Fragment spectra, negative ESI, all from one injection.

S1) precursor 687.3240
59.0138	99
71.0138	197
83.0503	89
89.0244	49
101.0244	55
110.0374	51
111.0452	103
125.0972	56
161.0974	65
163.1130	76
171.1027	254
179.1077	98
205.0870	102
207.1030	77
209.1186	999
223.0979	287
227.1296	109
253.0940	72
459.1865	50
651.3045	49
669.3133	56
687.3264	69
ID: Ion C33H51O15-, likely [M-H]- of C33H52O15; structure open. Confidence 0.75. Energy setting: 27.5.
Fragment ions: 59.0138 C2H3O2-; 71.0138 C3H3O2-; 83.0503 C5H7O-; 89.0244 C3H5O3-; 101.0244 C4H5O3-; 111.0452 C6H7O2-; 125.0972 C8H13O-; 161.0974 C11H13O-; 163.1130 C11H15O-; 171.1027 C9H15O3-; 179.1077 C11H15O2-; 205.0870 C12H13O3-; 207.1030 C12H15O3-; 209.1186 C12H17O3-; 223.0979 C12H15O4-; 227.1296 C12H19O4-; 253.0940 C9H17O8-; 459.1865 C21H31O11-; 651.3045 C33H47O13- (loss of 2 H2O); 669.3133 C33H49O14- (loss of H2O); 687.3264 C33H51O15- precursor

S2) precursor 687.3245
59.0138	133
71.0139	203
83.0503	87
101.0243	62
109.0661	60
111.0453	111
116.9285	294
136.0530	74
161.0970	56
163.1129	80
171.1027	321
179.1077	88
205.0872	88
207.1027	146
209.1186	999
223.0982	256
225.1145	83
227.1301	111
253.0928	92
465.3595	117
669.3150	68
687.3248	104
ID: Ion C33H51O15-, likely [M-H]- of C33H52O15; structure open. Confidence 0.74. Energy setting: 27.5.
Fragment ions: 59.0138 C2H3O2-; 71.0139 C3H3O2-; 83.0503 C5H7O-; 101.0243 C4H5O3-; 109.0661 C7H9O-; 111.0453 C6H7O2-; 161.0970 C11H13O-; 163.1129 C11H15O-; 171.1027 C9H15O3-; 179.1077 C11H15O2-; 205.0872 C12H13O3-; 207.1027 C12H15O3-; 209.1186 C12H17O3-; 223.0982 C12H15O4-; 225.1145 C12H17O4-; 227.1301 C12H19O4-; 253.0928 C9H17O8-; 669.3150 C33H49O14- (loss of H2O); 687.3248 C33H51O15- precursor

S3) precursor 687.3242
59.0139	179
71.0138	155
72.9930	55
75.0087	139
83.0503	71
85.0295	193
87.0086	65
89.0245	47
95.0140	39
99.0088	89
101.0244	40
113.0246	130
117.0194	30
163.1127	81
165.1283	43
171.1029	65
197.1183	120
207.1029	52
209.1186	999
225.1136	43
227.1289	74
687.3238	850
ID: Ion C33H51O15-, likely [M-H]- of C33H52O15; structure open. Confidence 0.77. Energy setting: 27.5.
Fragment ions: 59.0139 C2H3O2-; 71.0138 C3H3O2-; 72.9930 C2HO3-; 75.0087 C2H3O3-; 83.0503 C5H7O-; 85.0295 C4H5O2-; 87.0086 C3H3O3-; 89.0245 C3H5O3-; 99.0088 C4H3O3-; 101.0244 C4H5O3-; 113.0246 C5H5O3-; 163.1127 C11H15O-; 165.1283 C11H17O-; 171.1029 C9H15O3-; 197.1183 C11H17O3-; 207.1029 C12H15O3-; 209.1186 C12H17O3-; 225.1136 C12H17O4-; 227.1289 C12H19O4-; 687.3238 C33H51O15- precursor

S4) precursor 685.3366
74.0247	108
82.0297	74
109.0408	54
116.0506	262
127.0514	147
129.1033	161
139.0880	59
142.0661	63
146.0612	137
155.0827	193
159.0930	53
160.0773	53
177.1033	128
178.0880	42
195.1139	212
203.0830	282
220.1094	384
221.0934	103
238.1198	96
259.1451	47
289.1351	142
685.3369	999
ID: Best ion formula, uncertain: C37H45N6O7-. Confidence 0.57. Energy setting: 27.5.
Fragment ions: 74.0247 C2H4NO2-; 82.0297 C4H4NO-; 109.0408 C5H5N2O-; 116.0506 C8H6N-; 127.0514 C5H7N2O2-; 129.1033 C6H13N2O-; 139.0880 C7H11N2O-; 142.0661 C10H8N-; 146.0612 C9H8NO-; 155.0827 C7H11N2O2-; 159.0930 C10H11N2-; 160.0773 C10H10NO-; 177.1033 C10H13N2O-; 178.0880 C10H12NO2-; 195.1139 C10H15N2O2-; 203.0830 C11H11N2O2-; 220.1094 C11H14N3O2-; 221.0934 C11H13N2O3-; 238.1198 C11H16N3O3-; 259.1451 C15H19N2O2-; 289.1351 C19H17N2O-; 685.3369 C37H45N6O7- precursor

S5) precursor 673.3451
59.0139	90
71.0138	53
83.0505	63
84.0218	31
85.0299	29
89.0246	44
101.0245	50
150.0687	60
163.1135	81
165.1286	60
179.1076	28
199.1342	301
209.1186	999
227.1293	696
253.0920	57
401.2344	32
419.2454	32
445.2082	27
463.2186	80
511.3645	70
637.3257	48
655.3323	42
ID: Likely the lipid MGDG 24:4;O4 (C33H54O14, [M-H]-). Confidence 0.71. Energy setting: 27.5.
Fragment ions: 59.0139 C2H3O2-; 71.0138 C3H3O2-; 83.0505 C5H7O-; 89.0246 C3H5O3-; 101.0245 C4H5O3-; 163.1135 C11H15O-; 165.1286 C11H17O-; 199.1342 C11H19O3-; 209.1186 C12H17O3-; 227.1293 C12H19O4-; 253.0920 C9H17O8-; 463.2186 C21H35O11-; 511.3645 C29H51O7-; 637.3257 C33H49O12- (loss of 2 H2O); 655.3323 C33H51O13- (loss of H2O)

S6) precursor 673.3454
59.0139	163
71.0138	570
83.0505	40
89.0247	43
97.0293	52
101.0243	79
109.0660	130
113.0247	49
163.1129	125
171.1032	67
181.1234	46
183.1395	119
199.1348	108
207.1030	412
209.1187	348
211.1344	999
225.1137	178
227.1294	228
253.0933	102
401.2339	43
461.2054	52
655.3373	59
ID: A weak lead: MGDG 24:4;O4, C33H54O14, [M-H]-. Confidence 0.51. Energy setting: 27.5.
Fragment ions: 59.0139 C2H3O2-; 71.0138 C3H3O2-; 83.0505 C5H7O-; 89.0247 C3H5O3-; 97.0293 C5H5O2-; 101.0243 C4H5O3-; 109.0660 C7H9O-; 113.0247 C5H5O3-; 163.1129 C11H15O-; 171.1032 C9H15O3-; 181.1234 C11H17O2-; 183.1395 C11H19O2-; 199.1348 C11H19O3-; 207.1030 C12H15O3-; 209.1187 C12H17O3-; 211.1344 C12H19O3-; 225.1137 C12H17O4-; 227.1294 C12H19O4-; 253.0933 C9H17O8-; 401.2339 C24H33O5-; 461.2054 C21H33O11-

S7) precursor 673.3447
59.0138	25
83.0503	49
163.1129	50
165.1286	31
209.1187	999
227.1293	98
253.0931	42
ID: Likely the lipid MGDG 24:4;O4 (C33H54O14, [M-H]-). Confidence 0.75. Energy setting: 27.5.
Fragment ions: 83.0503 C5H7O-; 163.1129 C11H15O-; 209.1187 C12H17O3-; 227.1293 C12H19O4-; 253.0931 C9H17O8-

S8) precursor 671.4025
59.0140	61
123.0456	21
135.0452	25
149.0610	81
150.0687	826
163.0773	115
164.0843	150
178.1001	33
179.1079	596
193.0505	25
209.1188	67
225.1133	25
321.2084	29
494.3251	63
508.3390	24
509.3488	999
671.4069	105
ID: Ion C35H59O12-, likely [M-H]- of C35H60O12; structure open. Confidence 0.73. Energy setting: 27.5.
Fragment ions: 59.0140 C2H3O2-; 149.0610 C9H9O2-; 150.0687 C9H10O2-•; 163.0773 C10H11O2-; 164.0843 C10H12O2-•; 179.1079 C11H15O2-; 209.1188 C12H17O3-; 509.3488 C29H49O7-; 671.4069 C35H59O12- precursor

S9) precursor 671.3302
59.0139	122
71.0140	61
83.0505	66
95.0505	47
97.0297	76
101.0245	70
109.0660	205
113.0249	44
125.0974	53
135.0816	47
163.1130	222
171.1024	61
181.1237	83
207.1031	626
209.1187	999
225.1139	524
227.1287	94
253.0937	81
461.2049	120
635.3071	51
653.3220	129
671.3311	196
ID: Ion C33H51O14-, likely [M-H]- of C33H52O14; structure open. Confidence 0.81. Energy setting: 27.5.
Fragment ions: 59.0139 C2H3O2-; 71.0140 C3H3O2-; 83.0505 C5H7O-; 95.0505 C6H7O-; 97.0297 C5H5O2-; 101.0245 C4H5O3-; 109.0660 C7H9O-; 113.0249 C5H5O3-; 125.0974 C8H13O-; 135.0816 C9H11O-; 163.1130 C11H15O-; 171.1024 C9H15O3-; 181.1237 C11H17O2-; 207.1031 C12H15O3-; 209.1187 C12H17O3-; 225.1139 C12H17O4-; 227.1287 C12H19O4-; 253.0937 C9H17O8-; 461.2049 C21H33O11-; 635.3071 C33H47O12- (loss of 2 H2O); 671.3311 C33H51O14- precursor

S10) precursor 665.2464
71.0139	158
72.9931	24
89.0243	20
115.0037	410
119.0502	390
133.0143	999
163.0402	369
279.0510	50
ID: Ion C32H41O15-, likely [M-H]- of C32H42O15; structure open. Confidence 0.74. Energy setting: 27.5.
Fragment ions: 71.0139 C3H3O2-; 115.0037 C4H3O4-; 119.0502 C8H7O-; 133.0143 C4H5O5-; 163.0402 C9H7O3-; 279.0510 C13H11O7-

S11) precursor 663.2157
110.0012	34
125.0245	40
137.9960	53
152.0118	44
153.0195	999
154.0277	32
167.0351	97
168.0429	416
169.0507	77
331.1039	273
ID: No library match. Formula candidates: C28H39O18- (score 0.51, explains 97%). The first would be C28H40O18 as [M-H]-. Under C28H39O18-: main product ions: 331.1039 C14H19O9-, 169.0507 C8H9O4-, 167.0351 C8H7O4-, 153.0195 C7H5O4-, 125.0245 C6H5O3-. Energy setting: 27.5.

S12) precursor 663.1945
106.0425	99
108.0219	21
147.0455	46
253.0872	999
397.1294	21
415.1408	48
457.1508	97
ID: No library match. Formula candidates: C31H35O16- (score 0.68, explains 100%). The first would be C31H36O16 as [M-H]-. Under C31H35O16-: peaks explained: 457.1508 C24H25O9-, 415.1408 C22H23O8-, 253.0872 C16H13O3-, 147.0455 C9H7O2-. Energy setting: 27.5.

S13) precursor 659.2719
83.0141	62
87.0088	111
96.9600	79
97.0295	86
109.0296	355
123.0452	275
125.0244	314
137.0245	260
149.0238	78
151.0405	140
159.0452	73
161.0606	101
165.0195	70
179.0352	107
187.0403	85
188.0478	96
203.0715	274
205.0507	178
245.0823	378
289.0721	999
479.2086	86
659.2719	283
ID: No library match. Formula candidates: C34H43O13- (score 0.47, explains 97%); C35H39N4O9- (score 0.10, explains 97%). Fragments with one fitting formula: 125.0244 C6H5O3-, 123.0452 C7H7O2-, 109.0296 C6H5O2-, 97.0295 C5H5O2-, 87.0088 C3H3O3-, 83.0141 C4H3O2-. Energy setting: 27.5.

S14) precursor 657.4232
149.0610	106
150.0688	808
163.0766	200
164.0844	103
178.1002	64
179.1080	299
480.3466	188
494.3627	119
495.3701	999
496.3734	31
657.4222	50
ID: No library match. Formula candidates: C35H61O11- (score 0.44, explains 96%). Mass differences fit C6H10O5 to 495.3701. Energy setting: 27.5.

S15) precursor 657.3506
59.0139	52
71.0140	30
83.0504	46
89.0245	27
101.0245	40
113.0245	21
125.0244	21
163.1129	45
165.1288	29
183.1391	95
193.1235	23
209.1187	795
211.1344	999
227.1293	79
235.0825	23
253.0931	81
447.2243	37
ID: Ion C33H53O13-, likely [M-H]- of C33H54O13; structure open. Confidence 0.73. Energy setting: 27.5.
Fragment ions: 59.0139 C2H3O2-; 83.0504 C5H7O-; 101.0245 C4H5O3-; 163.1129 C11H15O-; 183.1391 C11H19O2-; 209.1187 C12H17O3-; 211.1344 C12H19O3-; 227.1293 C12H19O4-; 253.0931 C9H17O8-

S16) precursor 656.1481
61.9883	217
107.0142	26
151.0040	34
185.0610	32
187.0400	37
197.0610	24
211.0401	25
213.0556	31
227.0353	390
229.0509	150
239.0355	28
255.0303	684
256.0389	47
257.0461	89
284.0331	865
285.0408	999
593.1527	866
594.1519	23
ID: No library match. Formula candidates: C27H30NO18- (score 0.76, explains 98%). Under C27H30NO18-: fragment formulas: 285.0408 C15H9O6-, 257.0461 C14H9O5-, 229.0509 C13H9O4-, 227.0353 C13H7O4-. Energy setting: 27.5.

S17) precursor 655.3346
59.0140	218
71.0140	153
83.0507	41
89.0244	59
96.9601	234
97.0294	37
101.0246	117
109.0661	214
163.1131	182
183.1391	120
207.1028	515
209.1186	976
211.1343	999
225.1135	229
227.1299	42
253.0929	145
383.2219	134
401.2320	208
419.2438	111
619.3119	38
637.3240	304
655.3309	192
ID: Ion C33H51O13-, likely [M-H]- of C33H52O13; structure open. Confidence 0.79. Energy setting: 27.5.
Fragment ions: 59.0140 C2H3O2-; 71.0140 C3H3O2-; 83.0507 C5H7O-; 89.0244 C3H5O3-; 101.0246 C4H5O3-; 109.0661 C7H9O-; 163.1131 C11H15O-; 183.1391 C11H19O2-; 207.1028 C12H15O3-; 209.1186 C12H17O3-; 211.1343 C12H19O3-; 225.1135 C12H17O4-; 227.1299 C12H19O4-; 253.0929 C9H17O8-; 383.2219 C24H31O4-; 401.2320 C24H33O5-; 419.2438 C24H35O6-; 637.3240 C33H49O12- (loss of H2O); 655.3309 C33H51O13- precursor

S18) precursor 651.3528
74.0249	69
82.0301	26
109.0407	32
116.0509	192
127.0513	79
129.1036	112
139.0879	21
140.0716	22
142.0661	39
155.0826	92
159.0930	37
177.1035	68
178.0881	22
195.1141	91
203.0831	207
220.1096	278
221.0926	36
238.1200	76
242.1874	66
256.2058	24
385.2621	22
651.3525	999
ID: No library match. No formula scored well. Fragments with one fitting formula: 159.0930 C10H11N2-, 155.0826 C7H11N2O2-, 142.0661 C10H8N-, 140.0716 C7H10NO2-, 139.0879 C7H11N2O-, 129.1036 C6H13N2O-, 127.0513 C5H7N2O2-, 116.0509 C8H6N-, 109.0407 C5H5N2O-, 82.0301 C4H4NO-, 74.0249 C2H4NO2-. Commonly read as 74.0249 (glycinate), though other structures fit. Energy setting: 27.5.

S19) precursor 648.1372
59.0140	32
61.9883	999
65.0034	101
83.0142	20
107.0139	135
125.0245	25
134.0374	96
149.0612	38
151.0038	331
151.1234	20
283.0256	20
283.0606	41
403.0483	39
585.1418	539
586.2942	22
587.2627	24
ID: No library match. Formula candidates: C32H26NO14- (score 0.38, explains 85%). Energy setting: 27.5.

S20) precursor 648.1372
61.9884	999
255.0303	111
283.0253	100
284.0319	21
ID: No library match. Formula candidates: C32H26NO14- (score 0.34, explains 95%). Energy setting: 27.5.

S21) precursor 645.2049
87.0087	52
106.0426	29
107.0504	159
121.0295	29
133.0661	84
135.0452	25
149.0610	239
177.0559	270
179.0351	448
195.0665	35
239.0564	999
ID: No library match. Formula candidates: C28H37O17- (score 0.66, explains 100%). The first would be C28H38O17 as [M-H]-. Under C28H37O17-: fragment formulas: 239.0564 C11H11O6-, 179.0351 C9H7O4-, 177.0559 C10H9O3-, 149.0610 C9H9O2-, 133.0661 C9H9O-, 107.0504 C7H7O-, 87.0087 C3H3O3-. Energy setting: 27.5.

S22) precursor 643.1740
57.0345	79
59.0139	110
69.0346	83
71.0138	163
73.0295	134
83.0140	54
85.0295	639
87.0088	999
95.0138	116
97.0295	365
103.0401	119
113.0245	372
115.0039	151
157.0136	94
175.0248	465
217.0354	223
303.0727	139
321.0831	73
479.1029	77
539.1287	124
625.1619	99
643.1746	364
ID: Tentatively CC1OC(O)C(OC2OC(C(=O)O)C(OC3OC(C)C(O)C(O)C3OC3OC(C(=O)O)=CC(O)C3O)C(O)C2O)C(O)C1O or a related isomer (C24H36O20, [M-H]-). Class: Organooxygen compounds. Confidence 0.52. Energy setting: 27.5.
Structure candidates for C24H36O20 [M-H]-, most likely first: CC1OC(O)C(OC2OC(C(=O)O)C(OC3OC(C)C(O)C(O)C3OC3OC(C(=O)O)=CC(O)C3O)C(O)C2O)C(O)C1O, p=0.34; other, p=0.66
Fragment ions: 57.0345 C3H5O-; 59.0139 C2H3O2-; 69.0346 C4H5O-; 71.0138 C3H3O2-; 73.0295 C3H5O2-; 83.0140 C4H3O2-; 85.0295 C4H5O2-; 87.0088 C3H3O3-; 95.0138 C5H3O2-; 97.0295 C5H5O2-; 103.0401 C4H7O3-; 113.0245 C5H5O3-; 115.0039 C4H3O4-; 157.0136 C6H5O5-; 175.0248 C6H7O6-; 217.0354 C8H9O7-; 303.0727 C12H15O9-; 321.0831 C12H17O10-; 479.1029 C18H23O15-; 625.1619 C24H33O19- (loss of H2O); 643.1746 C24H35O20- precursor

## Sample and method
Study organism: Cercis glabra
Acquired on: Q Exactive
Data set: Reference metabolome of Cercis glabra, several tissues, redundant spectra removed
